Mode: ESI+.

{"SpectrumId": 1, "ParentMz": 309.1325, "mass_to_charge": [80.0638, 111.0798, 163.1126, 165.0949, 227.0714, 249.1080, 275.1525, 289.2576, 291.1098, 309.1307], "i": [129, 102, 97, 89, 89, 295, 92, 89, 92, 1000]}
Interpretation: Ion formula probably C14H22NaO6+. A better scan would help confirm this. Eluted at 3.1 min.

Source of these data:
Species: Homo sapiens
Instrument: maXis
Material: feces (swab extract)
Extract: 90% ethanol-water
Study: AMG Veg 500 09222016
MassIVE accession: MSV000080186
